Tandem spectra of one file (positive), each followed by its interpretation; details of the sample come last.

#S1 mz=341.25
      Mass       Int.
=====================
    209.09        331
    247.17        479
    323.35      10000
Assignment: Best ion formula, uncertain: C23H33O2+. The call may need more than this one scan. Eluted at 3964 s. Energy setting: 35.

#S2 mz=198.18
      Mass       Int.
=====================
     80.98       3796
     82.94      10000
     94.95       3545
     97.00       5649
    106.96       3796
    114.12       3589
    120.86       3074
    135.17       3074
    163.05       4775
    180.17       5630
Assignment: Best ion formula, uncertain: C12H24NO+. The call may need more than this one scan. Eluted at 3965 s. Energy setting: 35.

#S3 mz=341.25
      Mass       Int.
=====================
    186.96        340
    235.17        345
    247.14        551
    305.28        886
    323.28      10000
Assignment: Best ion formula, uncertain: C23H33O2+. The call may need more than this one scan. Eluted at 3966 s. Energy setting: 35.

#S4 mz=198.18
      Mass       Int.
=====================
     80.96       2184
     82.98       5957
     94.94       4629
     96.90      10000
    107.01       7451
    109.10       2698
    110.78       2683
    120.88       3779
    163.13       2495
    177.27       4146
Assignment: Best ion formula, uncertain: C12H24NO+. The call may need more than this one scan. Eluted at 3966 s. Energy setting: 35.

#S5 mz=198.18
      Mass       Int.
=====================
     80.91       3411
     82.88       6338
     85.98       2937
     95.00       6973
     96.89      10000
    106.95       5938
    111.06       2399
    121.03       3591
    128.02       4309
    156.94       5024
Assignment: Best ion formula, uncertain: C12H24NO+. The call may need more than this one scan. Eluted at 3991 s. Energy setting: 35.

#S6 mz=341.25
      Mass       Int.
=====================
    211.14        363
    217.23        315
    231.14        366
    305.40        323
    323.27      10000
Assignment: Best ion formula, uncertain: C23H33O2+. The call may need more than this one scan. Eluted at 3992 s. Energy setting: 35.

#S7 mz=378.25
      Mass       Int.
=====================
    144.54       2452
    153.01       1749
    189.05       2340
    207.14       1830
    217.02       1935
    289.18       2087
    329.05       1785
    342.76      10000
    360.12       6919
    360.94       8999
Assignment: Best ion formula, uncertain: C18H36NO7+. The call may need more than this one scan. Eluted at 3993 s. Energy setting: 35.

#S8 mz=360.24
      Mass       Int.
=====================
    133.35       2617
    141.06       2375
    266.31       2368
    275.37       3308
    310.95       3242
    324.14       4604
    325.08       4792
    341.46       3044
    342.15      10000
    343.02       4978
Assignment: Best ion formula, uncertain: C18H34NO6+. The call may need more than this one scan. Eluted at 4000 s. Energy setting: 35.

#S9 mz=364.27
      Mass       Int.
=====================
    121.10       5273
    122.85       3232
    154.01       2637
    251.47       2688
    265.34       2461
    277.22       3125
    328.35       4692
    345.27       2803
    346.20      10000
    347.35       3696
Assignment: Best ion formula, uncertain: C18H38NO6+. The call may need more than this one scan. Eluted at 4006 s. Energy setting: 35.

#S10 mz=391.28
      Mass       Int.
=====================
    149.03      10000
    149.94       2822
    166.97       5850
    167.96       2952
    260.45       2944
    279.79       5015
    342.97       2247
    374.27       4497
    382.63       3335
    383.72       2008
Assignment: Best ion formula, uncertain: C24H39O4+. The call may need more than this one scan. Eluted at 4013 s. Energy setting: 35.

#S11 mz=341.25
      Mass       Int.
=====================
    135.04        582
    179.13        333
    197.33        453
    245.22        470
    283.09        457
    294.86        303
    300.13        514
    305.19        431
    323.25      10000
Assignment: Best ion formula, uncertain: C23H33O2+. The call may need more than this one scan. Eluted at 4016 s. Energy setting: 35.

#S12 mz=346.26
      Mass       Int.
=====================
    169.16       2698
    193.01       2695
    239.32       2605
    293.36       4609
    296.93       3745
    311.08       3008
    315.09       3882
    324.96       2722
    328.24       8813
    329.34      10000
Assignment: Best ion formula, uncertain: C18H36NO5+. The call may need more than this one scan. Eluted at 4019 s. Energy setting: 35.

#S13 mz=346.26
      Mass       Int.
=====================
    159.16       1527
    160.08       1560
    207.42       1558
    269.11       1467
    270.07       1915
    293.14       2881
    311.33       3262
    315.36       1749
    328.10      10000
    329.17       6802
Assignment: Best ion formula, uncertain: C18H36NO5+. The call may need more than this one scan. Eluted at 4031 s. Energy setting: 35.

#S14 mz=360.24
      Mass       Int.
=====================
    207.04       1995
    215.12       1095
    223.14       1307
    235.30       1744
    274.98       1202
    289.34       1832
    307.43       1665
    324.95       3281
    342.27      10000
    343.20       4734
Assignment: Best ion formula, uncertain: C18H34NO6+. The call may need more than this one scan. The spectrum may be mixed. Eluted at 4039 s. Energy setting: 35.

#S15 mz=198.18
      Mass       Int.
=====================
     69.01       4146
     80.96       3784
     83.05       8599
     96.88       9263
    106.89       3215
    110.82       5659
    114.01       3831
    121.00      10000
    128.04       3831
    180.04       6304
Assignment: Best ion formula, uncertain: C12H24NO+. The call may need more than this one scan. Eluted at 4041 s. Energy setting: 35.

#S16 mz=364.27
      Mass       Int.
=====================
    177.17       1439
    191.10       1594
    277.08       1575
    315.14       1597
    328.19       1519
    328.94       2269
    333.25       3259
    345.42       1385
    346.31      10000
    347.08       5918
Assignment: Best ion formula, uncertain: C18H38NO6+. The call may need more than this one scan. Eluted at 4060 s. Energy setting: 35.

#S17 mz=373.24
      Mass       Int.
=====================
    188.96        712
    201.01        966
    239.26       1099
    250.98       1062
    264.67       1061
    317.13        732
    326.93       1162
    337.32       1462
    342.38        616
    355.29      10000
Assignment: Best ion formula, uncertain: C23H33O4+. The call may need more than this one scan. Eluted at 4068 s. Energy setting: 35.

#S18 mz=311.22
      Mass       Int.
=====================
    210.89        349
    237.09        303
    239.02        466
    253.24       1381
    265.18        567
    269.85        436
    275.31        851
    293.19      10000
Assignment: Best ion formula, uncertain: C18H31O4+. The call may need more than this one scan. Eluted at 4082 s. Energy setting: 35.

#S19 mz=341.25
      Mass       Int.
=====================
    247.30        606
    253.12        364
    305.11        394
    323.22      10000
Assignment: Best ion formula, uncertain: C23H33O2+. The call may need more than this one scan. Eluted at 4089 s. Energy setting: 35.

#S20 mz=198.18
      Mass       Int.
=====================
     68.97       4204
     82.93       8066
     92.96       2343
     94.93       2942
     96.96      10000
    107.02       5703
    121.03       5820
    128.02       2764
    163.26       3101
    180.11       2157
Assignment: Best ion formula, uncertain: C12H24NO+. The call may need more than this one scan. Eluted at 4099 s. Energy setting: 35.

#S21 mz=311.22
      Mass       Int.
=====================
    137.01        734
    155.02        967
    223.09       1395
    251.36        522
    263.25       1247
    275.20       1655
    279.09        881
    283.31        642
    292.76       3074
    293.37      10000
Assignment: Best ion formula, uncertain: C18H31O4+. The call may need more than this one scan. Eluted at 4101 s. Energy setting: 35.

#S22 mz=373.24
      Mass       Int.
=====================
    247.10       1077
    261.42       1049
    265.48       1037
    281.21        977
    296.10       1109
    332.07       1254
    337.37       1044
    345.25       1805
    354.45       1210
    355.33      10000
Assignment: Best ion formula, uncertain: C23H33O4+. The call may need more than this one scan. Eluted at 4117 s. Energy setting: 35.

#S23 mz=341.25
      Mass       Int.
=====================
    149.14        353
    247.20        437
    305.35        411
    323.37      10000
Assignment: Best ion formula, uncertain: C23H33O2+. The call may need more than this one scan. Eluted at 4117 s. Energy setting: 35.

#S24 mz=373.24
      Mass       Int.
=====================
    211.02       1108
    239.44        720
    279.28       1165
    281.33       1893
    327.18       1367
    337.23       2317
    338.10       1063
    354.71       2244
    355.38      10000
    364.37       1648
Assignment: Best ion formula, uncertain: C23H33O4+. The call may need more than this one scan. Eluted at 4119 s. Energy setting: 35.

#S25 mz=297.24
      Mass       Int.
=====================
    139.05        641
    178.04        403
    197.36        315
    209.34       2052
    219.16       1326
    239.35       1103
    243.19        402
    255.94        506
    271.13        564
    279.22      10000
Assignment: Best ion formula, uncertain: C18H33O3+. The call may need more than this one scan. Eluted at 4133 s. Energy setting: 35.

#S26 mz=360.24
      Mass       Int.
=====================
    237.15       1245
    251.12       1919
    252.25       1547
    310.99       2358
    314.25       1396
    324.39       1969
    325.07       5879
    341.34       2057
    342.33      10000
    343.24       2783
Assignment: Best ion formula, uncertain: C18H34NO6+. The call may need more than this one scan. The spectrum may be mixed. Eluted at 4134 s. Energy setting: 35.

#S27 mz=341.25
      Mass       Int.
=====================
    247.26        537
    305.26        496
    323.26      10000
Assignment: Best ion formula, uncertain: C23H33O2+. The call may need more than this one scan. Eluted at 4139 s. Energy setting: 35.

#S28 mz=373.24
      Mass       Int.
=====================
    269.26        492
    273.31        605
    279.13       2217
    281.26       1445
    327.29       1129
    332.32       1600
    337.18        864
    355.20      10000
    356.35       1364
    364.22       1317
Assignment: Best ion formula, uncertain: C23H33O4+. The call may need more than this one scan. Eluted at 4141 s. Energy setting: 35.

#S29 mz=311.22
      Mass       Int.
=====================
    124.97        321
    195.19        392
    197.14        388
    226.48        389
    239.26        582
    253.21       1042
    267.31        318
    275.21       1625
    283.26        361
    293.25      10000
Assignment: Best ion formula, uncertain: C18H31O4+. The call may need more than this one scan. Eluted at 4145 s. Energy setting: 35.

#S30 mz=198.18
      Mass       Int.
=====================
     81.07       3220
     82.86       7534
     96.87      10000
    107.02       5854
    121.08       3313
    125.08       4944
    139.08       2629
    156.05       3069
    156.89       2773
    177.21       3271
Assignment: Best ion formula, uncertain: C12H24NO+. The call may need more than this one scan. Eluted at 4149 s. Energy setting: 35.

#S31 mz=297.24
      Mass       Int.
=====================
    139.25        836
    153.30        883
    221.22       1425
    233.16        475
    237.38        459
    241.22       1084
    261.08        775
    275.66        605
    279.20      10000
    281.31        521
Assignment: Best ion formula, uncertain: C18H33O3+. The call may need more than this one scan. Eluted at 4152 s. Energy setting: 35.

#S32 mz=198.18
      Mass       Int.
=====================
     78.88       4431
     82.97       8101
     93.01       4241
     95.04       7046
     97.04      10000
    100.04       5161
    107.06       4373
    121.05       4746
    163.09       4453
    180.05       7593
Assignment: Best ion formula, uncertain: C12H24NO+. The call may need more than this one scan. The spectrum may be mixed. Eluted at 4156 s. Energy setting: 35.

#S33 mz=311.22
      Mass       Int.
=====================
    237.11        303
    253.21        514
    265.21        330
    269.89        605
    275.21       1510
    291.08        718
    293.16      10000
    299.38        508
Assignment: Best ion formula, uncertain: C18H31O4+. The call may need more than this one scan. Eluted at 4160 s. Energy setting: 35.

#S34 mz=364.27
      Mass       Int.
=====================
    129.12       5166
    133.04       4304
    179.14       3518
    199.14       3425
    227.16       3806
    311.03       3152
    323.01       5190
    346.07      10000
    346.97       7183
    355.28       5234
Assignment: Best ion formula, uncertain: C18H38NO6+. The call may need more than this one scan. Eluted at 4162 s. Energy setting: 35.

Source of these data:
Mass spectrometer: LTQ-FT (Thermo Fisher Scientific)
Sample: a blank or control run
Dataset: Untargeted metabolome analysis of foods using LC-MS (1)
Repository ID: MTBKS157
